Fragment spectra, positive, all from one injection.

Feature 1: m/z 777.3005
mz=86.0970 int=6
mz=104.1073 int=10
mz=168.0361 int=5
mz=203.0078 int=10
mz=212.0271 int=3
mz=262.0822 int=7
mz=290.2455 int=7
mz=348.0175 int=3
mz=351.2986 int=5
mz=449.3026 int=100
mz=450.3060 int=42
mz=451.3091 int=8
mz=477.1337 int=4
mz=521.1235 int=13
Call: By mass alone: 104.1073 C5H14NO+, 86.0970 C5H12N+. Observed at 1117 s.

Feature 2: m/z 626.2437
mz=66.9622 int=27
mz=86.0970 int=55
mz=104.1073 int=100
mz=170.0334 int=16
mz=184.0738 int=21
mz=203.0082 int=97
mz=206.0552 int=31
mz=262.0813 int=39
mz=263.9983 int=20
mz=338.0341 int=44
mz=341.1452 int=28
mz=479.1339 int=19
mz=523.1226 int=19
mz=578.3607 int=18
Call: By mass alone: 104.1073 C5H14NO+, 86.0970 C5H12N+. Possible markers: 104.1073 (choline). Observed at 1117 s.

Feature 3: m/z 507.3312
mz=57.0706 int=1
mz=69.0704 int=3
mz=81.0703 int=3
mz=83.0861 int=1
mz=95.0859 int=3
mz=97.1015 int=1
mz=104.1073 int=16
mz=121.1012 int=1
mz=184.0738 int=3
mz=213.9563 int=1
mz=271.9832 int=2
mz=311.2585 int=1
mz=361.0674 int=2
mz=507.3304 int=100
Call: By mass alone: 121.1012 C9H13+, 104.1073 C5H14NO+, 97.1015 C7H13+, 95.0859 C7H11+, 83.0861 C6H11+, 81.0703 C6H9+, 69.0704 C5H9+, 57.0706 C4H9+. Possible markers: 104.1073 (choline). Observed at 1121 s.

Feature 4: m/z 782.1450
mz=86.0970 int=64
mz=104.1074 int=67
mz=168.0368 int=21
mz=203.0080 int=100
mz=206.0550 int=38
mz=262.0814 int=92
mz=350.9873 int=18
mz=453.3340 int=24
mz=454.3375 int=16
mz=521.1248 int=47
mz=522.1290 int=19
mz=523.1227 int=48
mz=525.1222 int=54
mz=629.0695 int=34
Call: By mass alone: 104.1074 C5H14NO+, 86.0970 C5H12N+. Possible markers: 104.1074 (choline). Observed at 1122 s.

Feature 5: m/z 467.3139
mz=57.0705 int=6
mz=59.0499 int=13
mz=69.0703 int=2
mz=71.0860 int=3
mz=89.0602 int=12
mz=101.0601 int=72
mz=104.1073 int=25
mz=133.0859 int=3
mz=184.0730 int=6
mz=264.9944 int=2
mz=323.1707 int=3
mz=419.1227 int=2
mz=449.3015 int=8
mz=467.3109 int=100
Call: By mass alone: 104.1073 C5H14NO+, 101.0601 C5H9O2+, 89.0602 C4H9O2+, 59.0499 C3H7O+, 57.0705 C4H9+. Possible markers: 104.1073 (choline), 89.0602 (polyethylene glycol unit). Observed at 1127 s.

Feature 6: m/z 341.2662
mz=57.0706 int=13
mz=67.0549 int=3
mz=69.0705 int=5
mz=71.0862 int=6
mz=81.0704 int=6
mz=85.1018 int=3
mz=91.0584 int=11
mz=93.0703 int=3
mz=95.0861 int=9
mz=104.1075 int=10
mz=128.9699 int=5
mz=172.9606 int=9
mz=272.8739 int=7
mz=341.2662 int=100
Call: Best ion formula, uncertain: C18H38NaO4+. Observed at 1127 s.

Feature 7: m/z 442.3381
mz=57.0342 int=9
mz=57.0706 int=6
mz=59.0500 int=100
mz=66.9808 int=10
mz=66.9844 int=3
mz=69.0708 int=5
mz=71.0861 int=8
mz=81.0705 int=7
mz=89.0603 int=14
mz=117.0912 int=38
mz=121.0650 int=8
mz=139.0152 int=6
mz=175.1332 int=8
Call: [M+NH4]+ of C21H44O8; probably PPG (7), CC(O)COC(C)COC(C)COC(C)COC(C)COC(C)COC(C)CO or a near isomer. Observed at 1130 s.
Peak assignments: 57.0342 C3H5O+; 57.0706 C4H9+; 59.0500 C3H7O+; 69.0708 C5H9+; 71.0861 C5H11+; 81.0705 C6H9+; 89.0603 C4H9O2+; 117.0912 C6H13O2+; 121.0650 C8H9O+; 175.1332 C9H19O3+
Chance of each structure for C21H44O8 [M+NH4]+: PPG (7), CC(O)COC(C)COC(C)COC(C)COC(C)COC(C)COC(C)CO: 33%; CC(O)COCC(C)OCC(C)OCC(C)OCC(C)OCC(C)OCC(C)O: 6%; other: 61%

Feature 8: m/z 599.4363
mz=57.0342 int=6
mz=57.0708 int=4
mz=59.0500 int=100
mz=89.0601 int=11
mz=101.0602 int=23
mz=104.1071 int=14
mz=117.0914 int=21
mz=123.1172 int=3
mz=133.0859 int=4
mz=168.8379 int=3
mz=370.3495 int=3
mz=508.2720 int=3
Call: [M+H]+ of C30H62O11; a weak lead is CC(O)COC(C)COC(C)COC(C)COC(C)COCC(C)OCC(C)OCC(C)OCC(C)OCC(C)O or something close to it. Observed at 1132 s.
Peak assignments: 57.0342 C3H5O+; 59.0500 C3H7O+; 89.0601 C4H9O2+; 101.0602 C5H9O2+; 117.0914 C6H13O2+; 133.0859 C6H13O3+
Chance of each structure for C30H62O11 [M+H]+: PPG (10), CC(O)COC(C)COC(C)COC(C)COC(C)COC(C)COC(C)COC(C)COC(C)COC(C)CO: 30%; CC(O)COC(C)COC(C)COC(C)COC(C)COCC(C)OCC(C)OCC(C)OCC(C)OCC(C)O: 13%; other: 57%

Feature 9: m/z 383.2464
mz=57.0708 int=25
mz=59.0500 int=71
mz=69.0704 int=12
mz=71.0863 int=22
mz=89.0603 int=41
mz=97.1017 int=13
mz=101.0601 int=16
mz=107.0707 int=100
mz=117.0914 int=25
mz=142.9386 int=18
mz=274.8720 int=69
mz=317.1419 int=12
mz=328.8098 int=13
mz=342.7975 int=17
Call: Best ion formula, uncertain: C18H39O6S+. This ion alone may not settle the call. Observed at 1140 s.
Peak assignments: 57.0708 C4H9+; 59.0500 C3H7O+; 69.0704 C5H9+; 71.0863 C5H11+; 89.0603 C4H9O2+; 97.1017 C7H13+; 101.0601 C5H9O2+; 107.0707 C4H11O3+; 117.0914 C6H13O2+

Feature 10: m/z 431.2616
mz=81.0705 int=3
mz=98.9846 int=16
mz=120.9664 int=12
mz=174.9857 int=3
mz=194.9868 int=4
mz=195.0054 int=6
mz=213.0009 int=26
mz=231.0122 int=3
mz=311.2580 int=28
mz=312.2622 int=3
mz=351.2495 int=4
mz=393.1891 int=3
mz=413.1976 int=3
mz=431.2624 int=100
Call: Best ion formula, uncertain: C20H40NaO8+. This ion alone may not settle the call. Observed at 1142 s.

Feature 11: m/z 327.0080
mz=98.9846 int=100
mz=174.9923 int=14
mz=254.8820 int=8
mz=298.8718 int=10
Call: Best ion formula, uncertain: C9H19Cl3O4P+. Observed at 1142 s.

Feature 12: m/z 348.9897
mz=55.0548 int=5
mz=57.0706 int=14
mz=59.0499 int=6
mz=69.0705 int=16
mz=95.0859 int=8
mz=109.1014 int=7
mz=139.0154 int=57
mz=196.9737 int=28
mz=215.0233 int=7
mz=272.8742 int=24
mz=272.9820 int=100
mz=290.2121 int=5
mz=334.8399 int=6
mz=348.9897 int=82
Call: [M+Na]+ of C9H18Cl3O4P; probably Tris(1-chloro-2-propyl)phosphate, CC(CCl)OP(=O)(OC(C)CCl)OC(C)CCl or a near isomer. Class: Organic phosphoric acids and derivatives. Observed at 1143 s.
Peak assignments: 55.0548 C4H7+; 57.0706 C4H9+; 59.0499 C3H7O+; 69.0705 C5H9+; 95.0859 C7H11+; 109.1014 C8H13+; 196.9737 C3H8ClNaO4P+; 348.9897 C9H18Cl3NaO4P+ (precursor)
Chance of each structure for C9H18Cl3O4P [M+Na]+: Tris(1-chloro-2-propyl)phosphate, CC(CCl)OP(=O)(OC(C)CCl)OC(C)CCl: 47%; Tris(3-chloropropyl) phosphate, O=P(OCCCCl)(OCCCCl)OCCCCl: 9%; Tris(2-chloropropyl) phosphate, CC(Cl)COP(=O)(OCC(C)Cl)OCC(C)Cl: 6%; bis(1-chloropropan-2-yl) 2-chloropropyl phosphate, CC(Cl)COP(=O)(OC(C)CCl)OC(C)CCl: 5%; other: 33%

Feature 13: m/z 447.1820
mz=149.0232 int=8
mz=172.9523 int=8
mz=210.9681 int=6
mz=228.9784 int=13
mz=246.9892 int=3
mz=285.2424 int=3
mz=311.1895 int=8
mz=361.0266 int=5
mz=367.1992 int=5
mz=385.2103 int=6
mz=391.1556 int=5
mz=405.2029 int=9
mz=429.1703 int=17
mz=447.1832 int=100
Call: Not annotated. Observed at 1144 s.

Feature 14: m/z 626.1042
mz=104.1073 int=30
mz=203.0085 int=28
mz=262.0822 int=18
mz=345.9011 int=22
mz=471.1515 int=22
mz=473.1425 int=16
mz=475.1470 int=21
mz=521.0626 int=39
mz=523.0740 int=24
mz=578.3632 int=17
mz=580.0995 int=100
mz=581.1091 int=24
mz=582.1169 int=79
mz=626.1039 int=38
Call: Mass differences fit CO2 to 582.1169, CH2O2 to 580.0995. By mass alone: 104.1073 C5H14NO+. Possible markers: 104.1073 (choline). Observed at 1145 s.

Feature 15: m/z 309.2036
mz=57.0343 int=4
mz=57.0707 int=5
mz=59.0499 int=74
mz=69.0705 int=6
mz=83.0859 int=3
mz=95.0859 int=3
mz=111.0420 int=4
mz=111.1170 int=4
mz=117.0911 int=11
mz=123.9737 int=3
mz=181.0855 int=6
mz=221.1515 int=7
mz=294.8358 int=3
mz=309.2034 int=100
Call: Tentatively 2,2,4-Trimethyl-1,3-pentadienol diisobutyrate, CC(C)C(=O)OCC(C)(C)C(OC(=O)C(C)C)C(C)C (C16H30O4, [M+Na]+). Observed at 1145 s.
Peak assignments: 57.0343 C3H5O+; 57.0707 C4H9+; 59.0499 C3H7O+; 69.0705 C5H9+; 83.0859 C6H11+; 95.0859 C7H11+; 111.0420 C4H8NaO2+; 111.1170 C8H15+; 117.0911 C6H13O2+; 221.1515 C12H22NaO2+ (loss of C4H8O2); 309.2034 C16H30NaO4+ (precursor)
Chance of each structure for C16H30O4 [M+Na]+: 2,2,4-Trimethyl-1,3-pentadienol diisobutyrate, CC(C)C(=O)OCC(C)(C)C(OC(=O)C(C)C)C(C)C: 51%; other: 49%

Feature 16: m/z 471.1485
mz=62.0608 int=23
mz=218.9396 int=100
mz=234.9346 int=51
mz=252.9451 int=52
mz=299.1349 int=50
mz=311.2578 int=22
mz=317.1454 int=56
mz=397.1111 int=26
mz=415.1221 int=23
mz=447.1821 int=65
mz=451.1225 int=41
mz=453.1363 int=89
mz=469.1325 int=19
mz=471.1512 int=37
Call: By mass alone: 62.0608 C2H8NO+. Observed at 1147 s.

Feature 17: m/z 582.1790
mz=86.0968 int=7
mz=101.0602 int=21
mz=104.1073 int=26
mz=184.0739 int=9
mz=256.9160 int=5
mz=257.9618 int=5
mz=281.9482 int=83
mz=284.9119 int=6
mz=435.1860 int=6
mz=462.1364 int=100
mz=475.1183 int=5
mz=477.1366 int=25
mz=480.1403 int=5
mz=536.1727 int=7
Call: By mass alone: 104.1073 C5H14NO+, 101.0602 C5H9O2+, 86.0968 C5H12N+. Possible markers: 104.1073 (choline). Candidate ion formulas, none certain: C21H32N3O16+ 0.12. Observed at 1150 s.

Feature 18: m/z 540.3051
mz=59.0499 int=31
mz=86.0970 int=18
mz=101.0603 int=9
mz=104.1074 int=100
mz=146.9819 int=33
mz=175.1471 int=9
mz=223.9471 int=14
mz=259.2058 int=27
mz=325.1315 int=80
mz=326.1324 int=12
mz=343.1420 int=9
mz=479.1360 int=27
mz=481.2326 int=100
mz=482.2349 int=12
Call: Tentatively the lipid LPC 18:3 (C26H48NO7P, [M+Na]+). Observed at 1152 s.
Peak assignments: 59.0499 C3H7O+; 86.0970 C5H12N+; 101.0603 C5H9O2+; 104.1074 C5H14NO+; 146.9819 C2H5NaO4P+; 259.2058 C18H27O+; 481.2326 C23H39NaO7P+ (loss of C3H9N)

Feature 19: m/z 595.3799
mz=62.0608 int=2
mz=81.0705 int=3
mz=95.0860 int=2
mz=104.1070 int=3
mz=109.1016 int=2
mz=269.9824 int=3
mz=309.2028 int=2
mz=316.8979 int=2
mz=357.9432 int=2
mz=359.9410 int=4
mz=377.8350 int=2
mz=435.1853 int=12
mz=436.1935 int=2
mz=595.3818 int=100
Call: By mass alone: 109.1016 C8H13+, 104.1070 C5H14NO+, 95.0860 C7H11+, 81.0705 C6H9+, 62.0608 C2H8NO+. Possible markers: 104.1070 (choline). Observed at 1152 s.

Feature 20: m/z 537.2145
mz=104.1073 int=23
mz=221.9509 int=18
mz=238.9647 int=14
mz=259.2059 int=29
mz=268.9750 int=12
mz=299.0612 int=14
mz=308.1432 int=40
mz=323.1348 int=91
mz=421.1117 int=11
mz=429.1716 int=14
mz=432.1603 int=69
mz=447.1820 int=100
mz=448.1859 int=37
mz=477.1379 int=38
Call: By mass alone: 104.1073 C5H14NO+. Possible markers: 104.1073 (choline). Observed at 1153 s.

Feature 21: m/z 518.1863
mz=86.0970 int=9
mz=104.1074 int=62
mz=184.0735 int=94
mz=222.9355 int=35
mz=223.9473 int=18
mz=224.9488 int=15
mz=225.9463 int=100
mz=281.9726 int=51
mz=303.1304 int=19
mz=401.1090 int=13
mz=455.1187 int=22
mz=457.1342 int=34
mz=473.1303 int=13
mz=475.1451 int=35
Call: Mass differences fit C2H7N to 473.1303. By mass alone: 104.1074 C5H14NO+, 86.0970 C5H12N+. Possible markers: 104.1074 (choline). Observed at 1156 s.

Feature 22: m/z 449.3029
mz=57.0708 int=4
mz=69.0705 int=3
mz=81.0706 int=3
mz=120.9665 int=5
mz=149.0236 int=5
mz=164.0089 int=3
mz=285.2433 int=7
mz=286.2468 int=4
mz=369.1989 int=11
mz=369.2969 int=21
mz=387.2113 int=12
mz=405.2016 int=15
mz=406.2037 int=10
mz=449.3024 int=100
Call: Best ion formula, uncertain: C28H42NaO3+. This ion alone may not settle the call. Observed at 1156 s.

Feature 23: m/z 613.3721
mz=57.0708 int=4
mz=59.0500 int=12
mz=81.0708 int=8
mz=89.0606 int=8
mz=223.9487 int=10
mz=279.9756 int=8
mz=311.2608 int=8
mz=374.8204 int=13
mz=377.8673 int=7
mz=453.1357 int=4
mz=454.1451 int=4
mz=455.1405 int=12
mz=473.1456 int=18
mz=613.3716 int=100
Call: No annotation. Observed at 1157 s.

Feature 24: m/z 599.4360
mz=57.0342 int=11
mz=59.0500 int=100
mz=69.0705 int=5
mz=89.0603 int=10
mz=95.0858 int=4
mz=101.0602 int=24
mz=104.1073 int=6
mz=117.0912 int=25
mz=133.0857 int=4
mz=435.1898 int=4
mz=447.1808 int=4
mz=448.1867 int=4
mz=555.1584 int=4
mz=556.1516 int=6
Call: [M+H]+ of C30H62O11; a weak lead is CC(O)COC(C)COC(C)COC(C)COC(C)COCC(C)OCC(C)OCC(C)OCC(C)OCC(C)O or something close to it. Class: Organooxygen compounds. Observed at 1158 s.
Peak assignments: 57.0342 C3H5O+; 59.0500 C3H7O+; 69.0705 C5H9+; 89.0603 C4H9O2+; 95.0858 C7H11+; 101.0602 C5H9O2+; 117.0912 C6H13O2+
Chance of each structure for C30H62O11 [M+H]+: PPG (10), CC(O)COC(C)COC(C)COC(C)COC(C)COC(C)COC(C)COC(C)COC(C)COC(C)CO: 30%; CC(O)COC(C)COC(C)COC(C)COC(C)COCC(C)OCC(C)OCC(C)OCC(C)OCC(C)O: 13%; other: 57%

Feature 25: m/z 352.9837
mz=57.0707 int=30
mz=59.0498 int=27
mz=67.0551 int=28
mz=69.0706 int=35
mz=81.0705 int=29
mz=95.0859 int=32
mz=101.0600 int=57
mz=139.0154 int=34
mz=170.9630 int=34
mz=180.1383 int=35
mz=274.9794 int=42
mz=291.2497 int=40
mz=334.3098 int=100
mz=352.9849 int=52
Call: By mass alone: 101.0600 C5H9O2+, 95.0859 C7H11+, 81.0705 C6H9+, 69.0706 C5H9+, 59.0498 C3H7O+. Observed at 1159 s.

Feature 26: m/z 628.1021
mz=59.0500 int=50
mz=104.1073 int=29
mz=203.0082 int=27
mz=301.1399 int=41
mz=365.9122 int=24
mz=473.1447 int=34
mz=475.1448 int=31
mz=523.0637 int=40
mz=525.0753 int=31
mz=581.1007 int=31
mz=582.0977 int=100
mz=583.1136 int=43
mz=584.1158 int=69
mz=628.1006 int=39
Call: Mass differences fit CO2 to 584.1158, CH2O2 to 582.0977. By mass alone: 104.1073 C5H14NO+. Possible markers: 104.1073 (choline). Observed at 1159 s.

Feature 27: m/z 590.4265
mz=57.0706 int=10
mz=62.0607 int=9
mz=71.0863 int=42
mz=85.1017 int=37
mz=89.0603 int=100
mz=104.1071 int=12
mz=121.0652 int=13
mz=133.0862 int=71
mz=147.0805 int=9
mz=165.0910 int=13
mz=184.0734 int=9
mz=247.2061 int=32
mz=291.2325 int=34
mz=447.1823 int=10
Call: [M+NH4]+ of C31H56O9; a weak lead is CCCCCCCCCc1ccc(OCCOCCOCCOCCOCCOCCOCCOCCO)cc1 or something close to it. Observed at 1161 s.
Peak assignments: 57.0706 C4H9+; 71.0863 C5H11+; 85.1017 C6H13+; 121.0652 C8H9O+; 147.0805 C10H11O+; 165.0910 C10H13O2+; 247.2061 C17H27O+; 291.2325 C19H31O2+
Chance of each structure for C31H56O9 [M+NH4]+: CCCCCCCCCc1ccc(OCCOCCOCCOCCOCCOCCOCCOCCO)cc1: 42%; CCCCCCC(C)(C)c1ccc(OCCOCCOCCOCCOCCOCCOCCOCCO)cc1: 7%; CCC(C)CCC(CC)c1ccc(OCCOCCOCCOCCOCCOCCOCCOCCO)cc1: 3%; other: 48%

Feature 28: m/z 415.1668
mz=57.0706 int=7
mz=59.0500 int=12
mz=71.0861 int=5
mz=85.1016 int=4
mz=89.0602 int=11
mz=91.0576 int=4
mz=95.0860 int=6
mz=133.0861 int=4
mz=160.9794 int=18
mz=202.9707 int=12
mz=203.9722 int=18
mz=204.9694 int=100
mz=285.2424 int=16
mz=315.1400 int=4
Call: By mass alone: 95.0860 C7H11+, 89.0602 C4H9O2+, 71.0861 C5H11+, 57.0706 C4H9+. Observed at 1163 s.

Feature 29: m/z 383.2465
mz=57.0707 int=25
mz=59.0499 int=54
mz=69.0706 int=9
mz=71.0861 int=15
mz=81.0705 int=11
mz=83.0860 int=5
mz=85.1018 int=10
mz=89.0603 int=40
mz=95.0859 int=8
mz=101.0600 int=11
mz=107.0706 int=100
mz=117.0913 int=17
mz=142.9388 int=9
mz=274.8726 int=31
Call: Likely formula C18H38O6S ([M+H]+, ion C18H39O6S+). This ion alone may not settle the call. Observed at 1163 s.
Peak assignments: 57.0707 C4H9+; 59.0499 C3H7O+; 69.0706 C5H9+; 71.0861 C5H11+; 81.0705 C6H9+; 83.0860 C6H11+; 85.1018 C6H13+; 89.0603 C4H9O2+; 95.0859 C7H11+; 101.0600 C5H9O2+; 107.0706 C4H11O3+; 117.0913 C6H13O2+

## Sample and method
Species: Bathymodiolus azoricus
Instrument: Q Exactive
Preparation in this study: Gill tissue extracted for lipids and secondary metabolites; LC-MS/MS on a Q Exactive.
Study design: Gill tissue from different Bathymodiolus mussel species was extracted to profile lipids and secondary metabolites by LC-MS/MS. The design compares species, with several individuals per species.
Sample metadata: material: gill tissue
Dataset: Bathymodiolus comp
